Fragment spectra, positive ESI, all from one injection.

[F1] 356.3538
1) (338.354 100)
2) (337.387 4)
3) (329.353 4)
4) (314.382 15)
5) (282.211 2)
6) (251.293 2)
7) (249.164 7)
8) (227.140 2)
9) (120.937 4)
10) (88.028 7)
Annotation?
Best ion formula, uncertain: C22H46NO2+. Some main peaks are unassigned, so the spectrum may be mixed. RT 23.2 min.

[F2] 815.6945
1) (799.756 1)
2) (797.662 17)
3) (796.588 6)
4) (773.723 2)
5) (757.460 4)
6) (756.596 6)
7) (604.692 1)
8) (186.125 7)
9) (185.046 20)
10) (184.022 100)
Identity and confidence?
Best ion formula, uncertain: C47H94N2O6P+. What was isolated is the M+2 isotope of that ion. RT 23.5 min.

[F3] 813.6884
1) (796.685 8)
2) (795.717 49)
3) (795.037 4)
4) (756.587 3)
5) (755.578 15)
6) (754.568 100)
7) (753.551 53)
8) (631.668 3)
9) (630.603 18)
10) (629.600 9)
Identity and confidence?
Composition C47H94N2O6P+; not identified further. A better scan would help confirm this. Some main peaks are unassigned, so the spectrum may be mixed. RT 23.4 min.

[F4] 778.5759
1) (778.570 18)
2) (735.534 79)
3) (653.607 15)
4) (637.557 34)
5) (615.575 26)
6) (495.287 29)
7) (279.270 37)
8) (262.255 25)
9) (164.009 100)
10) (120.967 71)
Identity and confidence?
C43H82NNaO7P+; most likely C43H82NO7P as [M+Na]+. No structure assigned. Class: Glycerophospholipids. RT 23.4 min.
Peak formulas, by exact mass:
  164.009 C2H8NNaO4P+
  262.255 C18H32N+
  279.270 C19H35O+
  495.287 C25H45NaO6P+
  615.575 C41H75O3+
  735.534 C41H77NaO7P+
  778.570 C43H82NNaO7P+ precursor

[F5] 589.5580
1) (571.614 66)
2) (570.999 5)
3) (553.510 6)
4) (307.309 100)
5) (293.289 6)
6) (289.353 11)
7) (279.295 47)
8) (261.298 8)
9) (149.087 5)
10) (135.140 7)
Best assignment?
Best ion formula, uncertain: C39H73O3+. A better scan would help confirm this. Some main peaks are unassigned, so the spectrum may be mixed. RT 23.2 min.

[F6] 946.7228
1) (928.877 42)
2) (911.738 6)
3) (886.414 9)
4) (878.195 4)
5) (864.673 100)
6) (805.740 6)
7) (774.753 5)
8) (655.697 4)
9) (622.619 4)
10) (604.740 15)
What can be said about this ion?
Best ion formula, uncertain: C52H100NO13+. A better scan would help confirm this. RT 23.3 min.
Peak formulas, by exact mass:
  864.673 C51H92O10+•

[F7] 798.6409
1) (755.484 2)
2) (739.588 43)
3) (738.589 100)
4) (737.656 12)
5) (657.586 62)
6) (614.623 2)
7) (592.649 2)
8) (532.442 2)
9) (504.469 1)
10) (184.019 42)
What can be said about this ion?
Best ion formula, uncertain: C46H89NO7P+. A better scan would help confirm this. RT 23.0 min.

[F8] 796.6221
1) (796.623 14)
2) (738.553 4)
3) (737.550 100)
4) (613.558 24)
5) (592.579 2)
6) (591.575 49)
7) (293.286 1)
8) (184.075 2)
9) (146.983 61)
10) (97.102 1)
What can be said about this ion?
Best ion formula, uncertain: C44H88NNaO7P+. Class: Glycerophospholipids. RT 23.1 min.
Peak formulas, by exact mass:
  146.983 C2H5NaO4P+
  591.575 C39H75O3+
  737.550 C41H79NaO7P+
  796.623 C44H88NNaO7P+ precursor

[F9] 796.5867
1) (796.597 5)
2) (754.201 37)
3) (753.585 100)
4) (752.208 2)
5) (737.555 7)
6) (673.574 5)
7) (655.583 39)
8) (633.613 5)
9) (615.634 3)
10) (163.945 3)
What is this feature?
Best ion formula, uncertain: C43H84NNaO8P+. A better scan would help confirm this. Some main peaks are unassigned, so the spectrum may be mixed. RT 23.6 min.

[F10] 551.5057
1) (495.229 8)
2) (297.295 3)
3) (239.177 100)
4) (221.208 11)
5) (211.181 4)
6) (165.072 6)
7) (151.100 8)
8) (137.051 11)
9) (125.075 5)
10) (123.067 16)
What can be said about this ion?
Best ion formula, uncertain: C35H67O4+. A better scan would help confirm this. Some main peaks are unassigned, so the spectrum may be mixed. RT 23.4 min.

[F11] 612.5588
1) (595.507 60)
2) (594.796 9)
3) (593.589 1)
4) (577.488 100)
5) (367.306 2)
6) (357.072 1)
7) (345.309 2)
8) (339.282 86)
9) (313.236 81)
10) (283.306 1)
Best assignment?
Best ion formula, uncertain: C37H74NO5+. Some main peaks are unassigned, so the spectrum may be mixed. RT 23.4 min.

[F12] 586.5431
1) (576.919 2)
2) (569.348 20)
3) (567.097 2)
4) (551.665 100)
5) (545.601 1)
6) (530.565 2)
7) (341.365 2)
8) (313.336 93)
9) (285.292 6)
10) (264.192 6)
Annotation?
Best ion formula, uncertain: C35H72NO5+. A better scan would help confirm this. Some main peaks are unassigned, so the spectrum may be mixed. RT 23.4 min.

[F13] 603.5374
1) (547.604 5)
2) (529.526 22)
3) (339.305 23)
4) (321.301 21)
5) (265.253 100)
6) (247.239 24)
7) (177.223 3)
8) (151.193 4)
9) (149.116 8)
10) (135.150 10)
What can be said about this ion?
Best ion formula, uncertain: C39H71O4+. RT 23.6 min.

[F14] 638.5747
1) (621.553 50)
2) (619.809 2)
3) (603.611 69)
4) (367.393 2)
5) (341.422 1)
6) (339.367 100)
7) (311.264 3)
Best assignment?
Best ion formula, uncertain: C39H76NO5+. Some main peaks are unassigned, so the spectrum may be mixed. RT 23.5 min.

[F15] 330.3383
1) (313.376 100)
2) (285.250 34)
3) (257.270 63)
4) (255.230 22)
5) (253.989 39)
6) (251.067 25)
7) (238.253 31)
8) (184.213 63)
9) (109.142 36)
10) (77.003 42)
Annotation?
Composition C20H44NO2+; not identified further. Some main peaks are unassigned, so the spectrum may be mixed. RT 23.1 min.

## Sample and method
Sample origin: Homo sapiens
MS platform: LTQ Orbitrap Velos
Preparation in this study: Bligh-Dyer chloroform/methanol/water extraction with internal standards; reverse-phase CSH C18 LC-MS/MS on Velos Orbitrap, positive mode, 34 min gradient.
Time: 48 h
Treatment: viral protein NSP11 plasmid
Material: cells
Strain: HEK293T
Title: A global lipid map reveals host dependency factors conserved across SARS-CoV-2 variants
